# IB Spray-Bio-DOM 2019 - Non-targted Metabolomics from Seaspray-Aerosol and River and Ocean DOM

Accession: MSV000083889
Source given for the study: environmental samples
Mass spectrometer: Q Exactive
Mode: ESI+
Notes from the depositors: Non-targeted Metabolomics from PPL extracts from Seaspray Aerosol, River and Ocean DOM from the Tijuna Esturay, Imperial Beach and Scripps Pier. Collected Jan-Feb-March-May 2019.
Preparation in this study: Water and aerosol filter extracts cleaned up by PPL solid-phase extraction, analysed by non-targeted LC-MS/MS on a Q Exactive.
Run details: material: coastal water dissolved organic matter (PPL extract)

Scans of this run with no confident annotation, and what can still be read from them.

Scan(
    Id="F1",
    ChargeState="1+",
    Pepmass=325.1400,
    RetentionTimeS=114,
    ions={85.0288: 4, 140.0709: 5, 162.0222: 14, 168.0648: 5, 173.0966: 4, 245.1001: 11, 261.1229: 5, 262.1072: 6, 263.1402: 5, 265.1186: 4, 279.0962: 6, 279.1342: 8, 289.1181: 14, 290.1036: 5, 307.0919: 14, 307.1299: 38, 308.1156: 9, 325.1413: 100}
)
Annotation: Likely formula C15H20N2O6 ([M+H]+, ion C15H21N2O6+). Confidence 0.84.
Peak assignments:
325.1413: C15H21N2O6+ precursor
307.1299: C15H19N2O5+
290.1036: C15H16NO5+
289.1181: C15H17N2O4+
279.1342: C14H19N2O4+
265.1186: C13H17N2O4+
263.1402: C14H19N2O3+
262.1072: C14H16NO4+
261.1229: C14H17N2O3+
173.0966: C12H13O+
168.0648: C8H10NO3+
140.0709: C7H10NO2+
85.0288: C4H5O2+

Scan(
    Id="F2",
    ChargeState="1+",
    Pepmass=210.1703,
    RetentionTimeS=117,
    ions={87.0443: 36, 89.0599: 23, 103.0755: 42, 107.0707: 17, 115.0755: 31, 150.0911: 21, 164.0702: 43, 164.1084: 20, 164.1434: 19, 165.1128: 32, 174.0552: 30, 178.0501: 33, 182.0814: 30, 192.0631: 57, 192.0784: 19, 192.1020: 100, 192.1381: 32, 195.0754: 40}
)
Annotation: Ion formula C9H24NO4+; adduct and structure open. This scan alone may not settle the call.

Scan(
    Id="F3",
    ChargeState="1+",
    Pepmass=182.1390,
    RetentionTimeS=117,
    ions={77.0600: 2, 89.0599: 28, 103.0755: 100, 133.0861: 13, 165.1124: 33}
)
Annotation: [M+NH4]+ of C7H16O4, probably Triethylene glycol monomethyl ether, COCCOCCOCCO. Confidence 0.80.
Candidates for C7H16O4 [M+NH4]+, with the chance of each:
Triethylene glycol monomethyl ether, COCCOCCOCCO: 0.80
something else: 0.20
Peak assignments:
165.1124: C7H17O4+
133.0861: C6H13O3+
103.0755: C5H11O2+ from *CCOCCOC
89.0599: C4H9O2+
